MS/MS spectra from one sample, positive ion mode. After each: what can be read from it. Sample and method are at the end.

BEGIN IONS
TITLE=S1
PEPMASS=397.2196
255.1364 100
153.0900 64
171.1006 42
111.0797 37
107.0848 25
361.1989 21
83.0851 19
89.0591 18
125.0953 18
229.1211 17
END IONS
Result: Best ion formula, uncertain: C21H33O7+. This ion alone may not settle the call. Eluted at 7.4 min.
Assigned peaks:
- 361.1989 = C21H29O5+ (2 H2O lost)
- 171.1006 = C9H15O3+
- 153.0900 = C9H13O2+
- 125.0953 = C8H13O+
- 111.0797 = C7H11O+
- 107.0848 = C8H11+
- 89.0591 = C4H9O2+
- 83.0851 = C6H11+

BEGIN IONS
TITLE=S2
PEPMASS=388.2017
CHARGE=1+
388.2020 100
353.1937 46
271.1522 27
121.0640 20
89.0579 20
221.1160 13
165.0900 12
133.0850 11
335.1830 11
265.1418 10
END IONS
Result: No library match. Formula: undetermined. By mass alone: 165.0900 C10H13O2+, 133.0850 C6H13O3+, 121.0640 C8H9O+. Eluted at 6.9 min.

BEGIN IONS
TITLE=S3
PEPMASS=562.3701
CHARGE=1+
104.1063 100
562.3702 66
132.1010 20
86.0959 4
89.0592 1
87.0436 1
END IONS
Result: Best ion formula, uncertain: C32H52NO7+. Eluted at 9.6 min.
Assigned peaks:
- 562.3702 = C32H52NO7+ precursor
- 132.1010 = C6H14NO2+
- 104.1063 = C5H14NO+
- 86.0959 = C5H12N+

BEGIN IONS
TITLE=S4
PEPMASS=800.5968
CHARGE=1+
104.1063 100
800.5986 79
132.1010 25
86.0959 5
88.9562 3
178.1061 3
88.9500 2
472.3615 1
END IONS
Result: Best ion formula, uncertain: C48H82NO8+. Eluted at 11.2 min.
Assigned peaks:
- 800.5986 = C48H82NO8+ precursor
- 132.1010 = C6H14NO2+
- 104.1063 = C5H14NO+
- 86.0959 = C5H12N+

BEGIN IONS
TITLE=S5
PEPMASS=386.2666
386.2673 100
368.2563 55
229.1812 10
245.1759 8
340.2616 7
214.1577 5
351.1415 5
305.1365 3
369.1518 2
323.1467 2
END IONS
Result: Best ion formula, uncertain: C24H36NO3+. Eluted at 5.5 min.
Assigned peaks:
- 386.2673 = C24H36NO3+ precursor
- 368.2563 = C24H34NO2+ (H2O lost)
- 340.2616 = C23H34NO+ (CH2O2 lost)
- 245.1759 = C16H23NO+•
- 229.1812 = C16H23N+•
- 214.1577 = C15H20N+ (C9H16O3 lost)

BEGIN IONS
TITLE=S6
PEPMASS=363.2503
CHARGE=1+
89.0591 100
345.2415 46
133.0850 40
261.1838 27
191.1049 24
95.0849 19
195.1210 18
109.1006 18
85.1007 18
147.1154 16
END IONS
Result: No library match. Formula: undetermined. By mass alone: 147.1154 C11H15+, 133.0850 C6H13O3+, 109.1006 C8H13+, 95.0849 C7H11+, 89.0591 C4H9O2+, 85.1007 C6H13+. Eluted at 10.7 min.

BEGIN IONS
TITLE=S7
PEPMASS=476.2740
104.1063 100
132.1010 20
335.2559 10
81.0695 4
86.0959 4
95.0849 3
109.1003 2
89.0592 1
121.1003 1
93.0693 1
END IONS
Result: Best ion formula, uncertain: C23H43NO7P+. This spectrum alone may not be enough to confirm it. Eluted at 9.5 min.
Assigned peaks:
- 335.2559 = C21H35O3+ (C2H8NO4P lost)
- 132.1010 = C6H14NO2+
- 104.1063 = C5H14NO+

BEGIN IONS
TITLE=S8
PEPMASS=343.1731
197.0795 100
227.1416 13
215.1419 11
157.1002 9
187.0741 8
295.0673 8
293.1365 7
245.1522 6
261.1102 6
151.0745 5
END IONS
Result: Probably not a sample metabolite as such: calcium adduct ion, CaC11H31N2O7+. Eluted at 6.7 min.

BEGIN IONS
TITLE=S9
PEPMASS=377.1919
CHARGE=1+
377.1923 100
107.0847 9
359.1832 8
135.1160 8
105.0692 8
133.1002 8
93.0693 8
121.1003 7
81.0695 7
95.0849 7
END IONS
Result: C21H29O6+; most likely C21H28O6 as [M+H]+. No structure assigned. Eluted at 8.0 min.
Assigned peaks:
- 377.1923 = C21H29O6+ precursor
- 359.1832 = C21H27O5+ (H2O lost)
- 135.1160 = C10H15+
- 133.1002 = C10H13+
- 121.1003 = C9H13+
- 107.0847 = C8H11+
- 105.0692 = C8H9+
- 95.0849 = C7H11+
- 93.0693 = C7H9+
- 81.0695 = C6H9+

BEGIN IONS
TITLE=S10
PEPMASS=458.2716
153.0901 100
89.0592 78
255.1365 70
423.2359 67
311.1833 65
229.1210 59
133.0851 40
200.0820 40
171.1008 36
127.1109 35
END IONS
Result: C23H40NO8+; most likely C23H36O8 as [M+NH4]+. No structure assigned. Eluted at 7.5 min.
Assigned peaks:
- 423.2359 = C23H35O7+ (H2O + NH3 lost)
- 311.1833 = C17H27O5+ (C6H13NO3 lost)
- 229.1210 = C15H17O2+
- 200.0820 = C13H12O2+•
- 171.1008 = C9H15O3+
- 153.0901 = C9H13O2+
- 133.0851 = C6H13O3+
- 127.1109 = C8H15O+
- 89.0592 = C4H9O2+

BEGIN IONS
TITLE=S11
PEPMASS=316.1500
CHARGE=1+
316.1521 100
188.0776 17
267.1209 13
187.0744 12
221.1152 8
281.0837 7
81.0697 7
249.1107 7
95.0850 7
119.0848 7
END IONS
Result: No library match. Formula: undetermined. By mass alone: 119.0848 C9H11+, 95.0850 C7H11+, 81.0697 C6H9+. Eluted at 8.1 min.

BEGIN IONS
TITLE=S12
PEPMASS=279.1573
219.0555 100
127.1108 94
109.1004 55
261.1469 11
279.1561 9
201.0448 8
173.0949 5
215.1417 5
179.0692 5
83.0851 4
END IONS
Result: C16H23O4+; most likely C16H22O4 as [M+H]+. No structure assigned. Eluted at 8.1 min.
Assigned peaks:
- 279.1561 = C16H23O4+ precursor
- 261.1469 = C16H21O3+ (H2O lost)
- 215.1417 = C15H19O+ (CH2O2 + H2O lost)
- 179.0692 = C10H11O3+ (C6H12O lost)
- 173.0949 = C12H13O+ (C4H10O3 lost)
- 127.1108 = C8H15O+ (C8H8O3 lost)
- 109.1004 = C8H13+ (C8H10O4 lost)

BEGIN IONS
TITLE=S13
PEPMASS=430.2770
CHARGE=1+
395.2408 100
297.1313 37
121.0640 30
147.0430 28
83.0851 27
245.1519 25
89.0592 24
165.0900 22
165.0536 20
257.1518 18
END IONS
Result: Best ion formula, uncertain: C22H40NO7+. Eluted at 7.8 min.
Assigned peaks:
- 395.2408 = C22H35O6+ (H2O + NH3 lost)
- 165.0900 = C10H13O2+
- 165.0536 = C9H9O3+
- 147.0430 = C9H7O2+
- 121.0640 = C8H9O+
- 89.0592 = C4H9O2+
- 83.0851 = C6H11+

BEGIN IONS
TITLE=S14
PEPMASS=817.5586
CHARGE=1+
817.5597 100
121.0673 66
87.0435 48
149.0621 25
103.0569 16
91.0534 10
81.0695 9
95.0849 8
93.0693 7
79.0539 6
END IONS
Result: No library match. Formula: undetermined. By mass alone: 95.0849 C7H11+, 93.0693 C7H9+, 91.0534 C7H7+, 87.0435 C4H7O2+, 81.0695 C6H9+, 79.0539 C6H7+. Eluted at 11.2 min.

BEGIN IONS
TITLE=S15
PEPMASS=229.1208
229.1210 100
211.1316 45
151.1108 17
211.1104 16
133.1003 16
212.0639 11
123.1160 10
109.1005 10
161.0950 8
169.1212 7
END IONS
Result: Composition C15H17O2+; not identified further. Eluted at 8.0 min.

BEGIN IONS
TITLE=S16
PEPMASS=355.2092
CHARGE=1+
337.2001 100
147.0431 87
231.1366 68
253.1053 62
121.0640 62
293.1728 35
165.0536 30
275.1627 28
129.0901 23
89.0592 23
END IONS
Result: C19H31O6+; most likely C19H30O6 as [M+H]+. No structure assigned. Eluted at 7.4 min.
Assigned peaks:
- 293.1728 = C17H25O4+ (C2H6O2 lost)
- 275.1627 = C17H23O3+ (C2H8O3 lost)
- 253.1053 = C13H17O5+ (C6H14O lost)
- 165.0536 = C9H9O3+ (C10H22O3 lost)
- 147.0431 = C9H7O2+
- 129.0901 = C7H13O2+
- 121.0640 = C8H9O+
- 89.0592 = C4H9O2+

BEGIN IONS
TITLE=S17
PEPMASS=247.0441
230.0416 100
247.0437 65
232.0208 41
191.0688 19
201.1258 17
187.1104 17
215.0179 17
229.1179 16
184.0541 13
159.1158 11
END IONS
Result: Best ion formula, uncertain: C10H15O3S2+. This spectrum alone may not be enough to confirm it. Eluted at 6.3 min.
Possible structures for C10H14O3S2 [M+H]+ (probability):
- COc1cc([S+](C)[O-])c(OC)cc1SC (in silico): 0.10
- not listed: 0.90
Assigned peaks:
- 247.0437 = C10H15O3S2+ precursor
- 232.0208 = C9H12O3S2+•
- 230.0416 = C10H14O2S2+•
- 215.0179 = C9H11O2S2+ (CH4O lost)
- 184.0541 = C9H12O2S+•

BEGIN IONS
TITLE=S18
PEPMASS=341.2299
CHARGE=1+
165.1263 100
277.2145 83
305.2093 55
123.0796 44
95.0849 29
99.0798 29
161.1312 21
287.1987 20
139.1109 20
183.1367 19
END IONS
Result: C19H33O5+; most likely C19H32O5 as [M+H]+. No structure assigned. Eluted at 9.6 min.
Assigned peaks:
- 305.2093 = C19H29O3+ (2 H2O lost)
- 287.1987 = C19H27O2+ (3 H2O lost)
- 277.2145 = C18H29O2+ (CH2O2 + H2O lost)
- 183.1367 = C11H19O2+ (C8H14O3 lost)
- 165.1263 = C11H17O+ (C8H16O4 lost)
- 161.1312 = C12H17+ (C7H16O5 lost)
- 139.1109 = C9H15O+
- 123.0796 = C8H11O+
- 99.0798 = C6H11O+
- 95.0849 = C7H11+

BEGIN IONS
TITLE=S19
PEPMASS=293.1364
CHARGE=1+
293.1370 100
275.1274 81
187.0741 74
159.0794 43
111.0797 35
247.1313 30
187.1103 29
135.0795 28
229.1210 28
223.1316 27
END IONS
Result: Composition C16H21O5+; not identified further. Eluted at 5.7 min.
Assigned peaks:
- 293.1370 = C16H21O5+ precursor
- 247.1313 = C15H19O3+ (CH2O2 lost)
- 229.1210 = C15H17O2+ (CH2O2 + H2O lost)
- 223.1316 = C13H19O3+ (C3H2O2 lost)
- 187.1103 = C13H15O+ (C3H6O4 lost)
- 187.0741 = C12H11O2+ (C4H10O3 lost)
- 159.0794 = C11H11O+ (C5H10O4 lost)
- 135.0795 = C9H11O+ (C7H10O4 lost)
- 111.0797 = C7H11O+ (C9H10O4 lost)

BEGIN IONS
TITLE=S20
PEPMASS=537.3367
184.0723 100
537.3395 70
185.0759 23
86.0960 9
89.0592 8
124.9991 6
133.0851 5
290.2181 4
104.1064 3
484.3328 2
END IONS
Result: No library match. Formula: undetermined. By mass alone: 133.0851 C6H13O3+, 89.0592 C4H9O2+, 86.0960 C5H12N+. Eluted at 10.2 min.

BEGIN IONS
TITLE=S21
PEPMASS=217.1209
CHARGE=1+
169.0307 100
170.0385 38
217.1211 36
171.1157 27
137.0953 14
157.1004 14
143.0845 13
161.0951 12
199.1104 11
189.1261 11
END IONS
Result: Composition C14H17O2+; not identified further. Eluted at 7.7 min.

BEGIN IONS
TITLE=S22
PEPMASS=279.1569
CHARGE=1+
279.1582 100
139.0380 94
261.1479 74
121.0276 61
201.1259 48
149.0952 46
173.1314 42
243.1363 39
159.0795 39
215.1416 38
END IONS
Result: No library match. Formula: undetermined. Losses from the precursor: 2 H2O to 243.1363, CH2O2 + H2O to 215.1416. By mass alone: 173.1314 C13H17+, 149.0952 C10H13O+, 139.0380 C7H7O3+. Eluted at 6.2 min.

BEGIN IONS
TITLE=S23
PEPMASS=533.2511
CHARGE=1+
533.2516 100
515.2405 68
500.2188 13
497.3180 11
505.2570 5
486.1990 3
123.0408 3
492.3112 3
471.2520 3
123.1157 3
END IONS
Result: C33H33N4O3+; most likely C33H32N4O3 as [M+H]+. No structure assigned. Eluted at 11.3 min.
Assigned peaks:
- 533.2516 = C33H33N4O3+ precursor
- 515.2405 = C33H31N4O2+ (H2O lost)
- 505.2570 = C32H33N4O2+ (CO lost)
- 500.2188 = C32H28N4O2+•
- 471.2520 = C32H31N4+ (CH2O3 lost)

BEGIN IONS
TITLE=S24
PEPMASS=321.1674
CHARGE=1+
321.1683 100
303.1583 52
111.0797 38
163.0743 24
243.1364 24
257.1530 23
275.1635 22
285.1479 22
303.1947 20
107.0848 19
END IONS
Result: Composition C18H25O5+; not identified further. Eluted at 7.3 min.
Assigned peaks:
- 321.1683 = C18H25O5+ precursor
- 243.1364 = C16H19O2+ (C2H6O3 lost)
- 163.0743 = C10H11O2+ (C8H14O3 lost)
- 111.0797 = C7H11O+
- 107.0848 = C8H11+

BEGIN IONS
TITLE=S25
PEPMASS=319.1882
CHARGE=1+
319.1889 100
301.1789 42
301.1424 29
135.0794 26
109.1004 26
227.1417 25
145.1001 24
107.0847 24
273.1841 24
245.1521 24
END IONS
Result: Composition C19H27O4+; not identified further. Eluted at 8.0 min.
Assigned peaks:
- 319.1889 = C19H27O4+ precursor
- 273.1841 = C18H25O2+ (CH2O2 lost)
- 245.1521 = C16H21O2+ (C3H6O2 lost)
- 227.1417 = C16H19O+ (C3H8O3 lost)
- 145.1001 = C11H13+ (C8H14O4 lost)
- 135.0794 = C9H11O+ (C10H16O3 lost)
- 109.1004 = C8H13+
- 107.0847 = C8H11+

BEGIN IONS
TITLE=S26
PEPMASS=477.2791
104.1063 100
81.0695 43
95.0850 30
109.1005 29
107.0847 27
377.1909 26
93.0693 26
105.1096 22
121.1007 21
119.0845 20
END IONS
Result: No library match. Formula: undetermined. By mass alone: 121.1007 C9H13+, 119.0845 C9H11+, 109.1005 C8H13+, 107.0847 C8H11+, 104.1063 C5H14NO+, 95.0850 C7H11+, 93.0693 C7H9+, 81.0695 C6H9+. Eluted at 9.6 min.

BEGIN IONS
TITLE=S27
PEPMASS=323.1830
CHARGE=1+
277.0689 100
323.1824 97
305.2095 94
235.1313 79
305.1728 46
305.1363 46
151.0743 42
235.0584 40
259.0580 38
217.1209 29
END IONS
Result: Best ion formula, uncertain: C18H27O5+. Eluted at 6.2 min.
Assigned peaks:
- 323.1824 = C18H27O5+ precursor
- 305.1728 = C18H25O4+ (H2O lost)
- 235.1313 = C14H19O3+ (C4H8O2 lost)
- 217.1209 = C14H17O2+ (C4H10O3 lost)
- 151.0743 = C9H11O2+ (C9H16O3 lost)

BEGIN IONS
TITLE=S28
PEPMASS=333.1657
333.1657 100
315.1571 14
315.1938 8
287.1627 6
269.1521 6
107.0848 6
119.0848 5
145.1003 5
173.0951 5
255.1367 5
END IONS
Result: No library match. Formula: undetermined. By mass alone: 145.1003 C11H13+, 119.0848 C9H11+, 107.0848 C8H11+. Eluted at 7.3 min.

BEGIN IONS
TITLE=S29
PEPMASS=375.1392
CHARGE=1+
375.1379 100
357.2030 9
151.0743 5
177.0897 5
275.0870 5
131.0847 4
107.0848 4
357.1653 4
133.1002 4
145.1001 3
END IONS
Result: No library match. Formula: undetermined. By mass alone: 151.0743 C9H11O2+, 145.1001 C11H13+, 133.1002 C10H13+, 131.0847 C10H11+, 107.0848 C8H11+. Eluted at 7.6 min.

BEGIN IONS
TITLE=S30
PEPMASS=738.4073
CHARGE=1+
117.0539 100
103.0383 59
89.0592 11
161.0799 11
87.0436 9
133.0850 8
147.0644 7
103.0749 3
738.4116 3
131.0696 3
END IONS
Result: Tentatively COC(=O)COCCOCCOCCOCCOCCOCCOCCOCCOCCOCCOCCOCCOCCOCC(=O)O (C31H60O18, [M+NH4]+). Eluted at 5.4 min.
Possible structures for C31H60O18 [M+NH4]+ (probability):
- COC(=O)COCCOCCOCCOCCOCCOCCOCCOCCOCCOCCOCCOCCOCCOCC(=O)O: 0.54
- not listed: 0.46
Assigned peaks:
- 738.4116 = C31H64NO18+ precursor
- 161.0799 = C7H13O4+
- 147.0644 = C6H11O4+
- 133.0850 = C6H13O3+
- 117.0539 = C5H9O3+
- 103.0383 = C4H7O3+
- 89.0592 = C4H9O2+
- 87.0436 = C4H7O2+

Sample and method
Source given for the study: environmental samples
MS platform: Q Exactive
Run details: extract: PPL solid-phase extraction; setting: BEAST 2018 mesocosm experiment; material: seawater dissolved organic matter; bloom: 3
Project: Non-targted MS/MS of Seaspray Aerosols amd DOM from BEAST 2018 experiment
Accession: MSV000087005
